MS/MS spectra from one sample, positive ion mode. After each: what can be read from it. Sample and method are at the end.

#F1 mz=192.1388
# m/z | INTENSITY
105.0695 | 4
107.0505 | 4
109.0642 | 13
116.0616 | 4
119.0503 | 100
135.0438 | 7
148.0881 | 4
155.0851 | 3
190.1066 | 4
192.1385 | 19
Composition C12H18NO+; not identified further. This scan alone may not settle the call. RT 4.4 min.
Peaks:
m/z 105.0695 C8H9+ (loss of C4H9NO)
m/z 109.0642 C7H9O+ (loss of C5H9N)
m/z 119.0503 C8H7O+ (loss of C4H11N)
m/z 192.1385 C12H18NO+ (precursor)

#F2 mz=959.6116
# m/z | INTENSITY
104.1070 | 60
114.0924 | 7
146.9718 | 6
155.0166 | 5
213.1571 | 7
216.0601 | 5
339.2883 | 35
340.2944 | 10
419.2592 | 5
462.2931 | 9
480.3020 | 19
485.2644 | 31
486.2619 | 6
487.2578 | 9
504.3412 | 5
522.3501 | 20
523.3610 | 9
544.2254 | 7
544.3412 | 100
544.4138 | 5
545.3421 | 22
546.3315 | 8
Composition C46H93N2O14P2+; not identified further. This scan alone may not settle the call. RT 6.1 min.
Peaks:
m/z 104.1070 C5H14NO+
m/z 114.0924 C6H12NO+
m/z 339.2883 C21H39O3+
m/z 486.2619 C24H41NO7P+
m/z 544.3412 C28H51NO7P+
m/z 544.4138 C30H59NO5P+
m/z 546.3315 C24H54NO8P2+

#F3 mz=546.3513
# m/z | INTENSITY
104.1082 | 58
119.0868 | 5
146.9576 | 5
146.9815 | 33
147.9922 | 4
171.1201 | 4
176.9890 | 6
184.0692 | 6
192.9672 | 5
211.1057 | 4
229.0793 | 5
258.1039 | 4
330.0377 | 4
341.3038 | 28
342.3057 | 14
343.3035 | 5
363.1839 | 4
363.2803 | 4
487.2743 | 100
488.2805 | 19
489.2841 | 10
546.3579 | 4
Composition C26H54NNaO7P+; not identified further. Another ion of the same compound would help confirm this. RT 6.6 min.

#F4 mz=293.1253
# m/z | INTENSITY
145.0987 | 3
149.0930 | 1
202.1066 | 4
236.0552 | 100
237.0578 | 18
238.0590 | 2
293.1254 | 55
[M+Na]+ of C16H18N2O2, probably Quinolactacin A, CCC(C)C1N=C(O)c2c1n(C)c1ccccc1c2=O. RT 3.4 min.
Peaks:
m/z 236.0552 C12H9N2NaO2+•
m/z 293.1254 C16H18N2NaO2+ (precursor)
Chance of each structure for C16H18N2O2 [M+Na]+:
Quinolactacin A, CCC(C)C1N=C(O)c2c1n(C)c1ccccc1c2=O 0.74
Quinolactacin E, CC(C)CC1NC(=O)c2c1n(C)c1ccccc1c2=O 0.04
none of these 0.22

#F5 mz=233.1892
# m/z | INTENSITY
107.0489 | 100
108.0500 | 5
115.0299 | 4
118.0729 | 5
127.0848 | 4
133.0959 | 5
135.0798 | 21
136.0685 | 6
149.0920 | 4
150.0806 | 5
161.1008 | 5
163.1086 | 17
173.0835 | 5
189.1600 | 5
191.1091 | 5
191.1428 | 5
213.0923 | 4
Ion formula probably C16H25O+. This scan alone may not settle the call. RT 6.3 min.
Peaks:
m/z 107.0489 C7H7O+
m/z 135.0798 C9H11O+ (loss of C7H14)
m/z 191.1428 C13H19O+ (loss of C3H6)

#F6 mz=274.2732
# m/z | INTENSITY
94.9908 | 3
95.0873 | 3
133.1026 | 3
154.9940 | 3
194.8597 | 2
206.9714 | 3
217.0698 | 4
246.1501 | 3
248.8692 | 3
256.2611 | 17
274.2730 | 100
Ion formula probably C16H36NO2+. RT 4.9 min.

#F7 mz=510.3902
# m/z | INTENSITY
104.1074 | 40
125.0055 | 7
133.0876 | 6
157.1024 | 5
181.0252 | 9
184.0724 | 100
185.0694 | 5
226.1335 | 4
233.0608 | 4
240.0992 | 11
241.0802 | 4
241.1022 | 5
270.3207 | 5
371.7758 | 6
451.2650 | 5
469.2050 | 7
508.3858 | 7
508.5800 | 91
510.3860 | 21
Likely formula C26H56NO6P ([M+H]+, ion C26H57NO6P+). RT 6.8 min.

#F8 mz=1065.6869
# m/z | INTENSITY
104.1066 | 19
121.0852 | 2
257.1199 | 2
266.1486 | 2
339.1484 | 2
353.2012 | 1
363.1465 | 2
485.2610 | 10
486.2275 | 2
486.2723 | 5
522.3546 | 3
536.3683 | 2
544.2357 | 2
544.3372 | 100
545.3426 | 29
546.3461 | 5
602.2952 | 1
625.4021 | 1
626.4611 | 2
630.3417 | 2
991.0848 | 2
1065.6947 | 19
Composition C52H104N2NaO14P2+; not identified further. Much of the strong signal is not assigned to this ion. RT 6.2 min.

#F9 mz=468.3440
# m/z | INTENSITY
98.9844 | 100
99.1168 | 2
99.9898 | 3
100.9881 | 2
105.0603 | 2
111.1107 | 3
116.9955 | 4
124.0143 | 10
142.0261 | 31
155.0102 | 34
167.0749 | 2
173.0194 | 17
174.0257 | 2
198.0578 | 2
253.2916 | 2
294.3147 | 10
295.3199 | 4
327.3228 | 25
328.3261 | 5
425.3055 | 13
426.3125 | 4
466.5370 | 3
Tentatively the lipid LPE O-18:0 (C23H50NO6P, [M+H]+). RT 6.7 min.
Peaks:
m/z 98.9844 H4O4P+
m/z 142.0261 C2H9NO4P+
m/z 155.0102 C3H8O5P+
m/z 294.3147 C20H40N+
m/z 425.3055 C21H46O6P+ (loss of C2H5N)

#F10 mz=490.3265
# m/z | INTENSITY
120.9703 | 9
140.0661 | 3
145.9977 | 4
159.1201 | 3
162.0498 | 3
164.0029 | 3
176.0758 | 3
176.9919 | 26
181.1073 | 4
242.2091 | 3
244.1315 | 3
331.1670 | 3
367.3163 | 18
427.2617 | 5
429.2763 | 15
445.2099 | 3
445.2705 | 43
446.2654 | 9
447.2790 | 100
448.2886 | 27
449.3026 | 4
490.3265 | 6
Composition C23H50NNaO6P+; not identified further. This scan alone may not settle the call. RT 6.7 min.

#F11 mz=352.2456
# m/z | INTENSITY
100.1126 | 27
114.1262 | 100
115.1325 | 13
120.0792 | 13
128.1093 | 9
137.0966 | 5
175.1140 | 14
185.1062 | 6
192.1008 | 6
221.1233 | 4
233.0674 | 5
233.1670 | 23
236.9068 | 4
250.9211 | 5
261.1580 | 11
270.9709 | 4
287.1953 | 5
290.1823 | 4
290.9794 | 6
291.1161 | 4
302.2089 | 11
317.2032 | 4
Fragments with one fitting formula: 137.0966 C9H13O+, 100.1126 C6H14N+. RT 3.5 min.

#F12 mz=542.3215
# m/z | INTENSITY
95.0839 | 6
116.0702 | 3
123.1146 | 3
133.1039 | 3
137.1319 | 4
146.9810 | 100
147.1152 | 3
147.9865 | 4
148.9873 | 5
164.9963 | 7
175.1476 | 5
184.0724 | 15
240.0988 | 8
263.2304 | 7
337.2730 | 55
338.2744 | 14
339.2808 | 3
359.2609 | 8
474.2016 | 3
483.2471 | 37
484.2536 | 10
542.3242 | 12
Likely formula C26H50NO7P ([M+Na]+, ion C26H50NNaO7P+). Likely class: Glycerophospholipids. RT 5.8 min.
Peaks:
m/z 146.9810 C2H5NaO4P+
m/z 175.1476 C13H19+
m/z 184.0724 C9H12O4+•
m/z 483.2471 C23H41NaO7P+ (loss of C3H9N)
m/z 542.3242 C26H50NNaO7P+ (precursor)

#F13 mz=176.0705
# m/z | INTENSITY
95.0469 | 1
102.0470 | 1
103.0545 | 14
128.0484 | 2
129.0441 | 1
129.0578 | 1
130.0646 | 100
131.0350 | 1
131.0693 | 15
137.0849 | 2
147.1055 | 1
[M+H]+ of C10H9NO2, probably Indole-3-acetic acid, O=C(O)Cc1c[nH]c2ccccc12. Likely class: Indoles and derivatives. RT 3.2 min.
Peaks:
m/z 103.0545 C8H7+ (loss of C2H3NO2)
m/z 130.0646 C9H8N+ indolylmethyl (quinolinium)
Chance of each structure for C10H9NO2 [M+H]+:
Indole-3-acetic acid, O=C(O)Cc1c[nH]c2ccccc12 0.71
none of these 0.29

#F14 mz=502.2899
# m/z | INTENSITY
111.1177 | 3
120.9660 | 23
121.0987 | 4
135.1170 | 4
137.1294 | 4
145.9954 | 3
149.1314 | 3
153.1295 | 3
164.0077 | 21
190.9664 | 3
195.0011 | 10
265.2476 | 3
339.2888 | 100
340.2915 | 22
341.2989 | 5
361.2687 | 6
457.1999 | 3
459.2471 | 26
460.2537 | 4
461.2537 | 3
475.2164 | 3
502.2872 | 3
Likely formula C23H46NO7P ([M+Na]+, ion C23H46NNaO7P+). Likely class: Glycerophospholipids. RT 6.0 min.
Peaks:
m/z 135.1170 C10H15+
m/z 164.0077 C2H8NNaO4P+
m/z 459.2471 C21H41NaO7P+ (loss of C2H5N)
m/z 502.2872 C23H46NNaO7P+ (precursor)

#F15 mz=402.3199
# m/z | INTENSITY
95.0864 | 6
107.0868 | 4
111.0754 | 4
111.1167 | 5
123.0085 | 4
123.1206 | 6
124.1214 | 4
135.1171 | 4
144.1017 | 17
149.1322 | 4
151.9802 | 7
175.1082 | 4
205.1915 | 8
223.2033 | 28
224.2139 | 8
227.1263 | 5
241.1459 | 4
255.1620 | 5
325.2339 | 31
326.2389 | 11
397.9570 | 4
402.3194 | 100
Fragments with one fitting formula: 149.1322 C11H17+, 135.1171 C10H15+, 111.1167 C8H15+, 95.0864 C7H11+. RT 4.6 min.

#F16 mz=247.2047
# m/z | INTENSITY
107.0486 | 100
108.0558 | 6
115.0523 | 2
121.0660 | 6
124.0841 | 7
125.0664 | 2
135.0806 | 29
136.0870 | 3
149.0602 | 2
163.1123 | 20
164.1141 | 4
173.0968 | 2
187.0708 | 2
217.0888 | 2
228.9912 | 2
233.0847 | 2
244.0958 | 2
Ion formula probably C17H27O+. RT 6.6 min.
Peaks:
m/z 107.0486 C7H7O+
m/z 135.0806 C9H11O+
m/z 163.1123 C11H15O+ (loss of C6H12)

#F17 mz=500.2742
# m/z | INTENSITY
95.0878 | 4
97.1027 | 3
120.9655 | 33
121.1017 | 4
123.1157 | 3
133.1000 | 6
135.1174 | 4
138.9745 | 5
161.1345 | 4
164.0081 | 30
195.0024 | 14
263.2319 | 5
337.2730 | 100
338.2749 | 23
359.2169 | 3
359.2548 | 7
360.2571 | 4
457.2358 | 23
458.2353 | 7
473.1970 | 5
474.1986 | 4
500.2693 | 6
Probably LPE 18:2, C23H44NO7P, as [M+Na]+. RT 5.7 min.
Peaks:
m/z 121.1017 C9H13+
m/z 135.1174 C10H15+
m/z 164.0081 C2H8NNaO4P+
m/z 195.0024 C3H9NaO6P+
m/z 359.2548 C21H36NaO3+
m/z 457.2358 C21H39NaO7P+ (loss of C2H5N)

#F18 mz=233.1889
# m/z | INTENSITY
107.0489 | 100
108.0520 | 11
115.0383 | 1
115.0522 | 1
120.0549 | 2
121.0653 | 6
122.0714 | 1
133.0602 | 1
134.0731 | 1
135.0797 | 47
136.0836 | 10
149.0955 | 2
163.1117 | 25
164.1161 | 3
Ion formula probably C16H25O+. This scan alone may not settle the call. RT 6.4 min.
Peaks:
m/z 107.0489 C7H7O+
m/z 121.0653 C8H9O+
m/z 135.0797 C9H11O+ (loss of C7H14)
m/z 163.1117 C11H15O+ (loss of C5H10)

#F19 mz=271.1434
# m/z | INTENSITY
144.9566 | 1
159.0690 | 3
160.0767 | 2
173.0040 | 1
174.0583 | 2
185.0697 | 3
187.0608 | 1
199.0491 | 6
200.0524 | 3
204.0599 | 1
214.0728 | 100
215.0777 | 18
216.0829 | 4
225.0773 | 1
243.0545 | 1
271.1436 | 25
Ion formula probably C16H19N2O2+. Another ion of the same compound would help confirm this. RT 3.4 min.

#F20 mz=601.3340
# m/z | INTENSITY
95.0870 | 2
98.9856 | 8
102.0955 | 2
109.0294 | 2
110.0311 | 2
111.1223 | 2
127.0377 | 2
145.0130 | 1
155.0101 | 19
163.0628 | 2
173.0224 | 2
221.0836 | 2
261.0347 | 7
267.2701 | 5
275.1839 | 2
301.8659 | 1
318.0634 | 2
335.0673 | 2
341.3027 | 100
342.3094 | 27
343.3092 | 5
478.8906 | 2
Ion formula probably C27H54O12P+. This spectrum alone may not be enough to confirm it. RT 6.3 min.

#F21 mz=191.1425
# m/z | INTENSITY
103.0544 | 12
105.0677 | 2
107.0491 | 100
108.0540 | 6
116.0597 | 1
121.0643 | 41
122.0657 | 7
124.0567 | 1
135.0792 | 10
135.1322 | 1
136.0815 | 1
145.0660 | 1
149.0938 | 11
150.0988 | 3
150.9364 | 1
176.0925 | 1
Ion formula probably C13H19O+. Another ion of the same compound would help confirm this. RT 5.2 min.
Peaks:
m/z 103.0544 C8H7+ (loss of C5H12O)
m/z 107.0491 C7H7O+ (loss of C6H12)
m/z 121.0643 C8H9O+ (loss of C5H10)

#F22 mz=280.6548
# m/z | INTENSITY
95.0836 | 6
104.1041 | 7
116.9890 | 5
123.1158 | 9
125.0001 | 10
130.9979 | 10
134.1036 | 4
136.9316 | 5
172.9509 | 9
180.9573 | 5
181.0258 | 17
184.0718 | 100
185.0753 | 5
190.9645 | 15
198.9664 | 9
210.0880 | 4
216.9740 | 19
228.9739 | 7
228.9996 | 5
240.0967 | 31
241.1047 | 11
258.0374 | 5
Reads as inorganic or metal-containing ion. This scan alone may not settle the call. RT 6.1 min.

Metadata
Source: Trachymyrmex septentrionalis
Instrument: maXis
Study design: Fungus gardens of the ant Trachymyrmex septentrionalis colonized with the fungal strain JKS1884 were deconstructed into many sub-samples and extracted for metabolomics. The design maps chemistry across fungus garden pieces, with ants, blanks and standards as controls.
Material: ants
Method: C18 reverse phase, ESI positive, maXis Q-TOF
Extract: dichloromethane-methanol 2:1
Dataset: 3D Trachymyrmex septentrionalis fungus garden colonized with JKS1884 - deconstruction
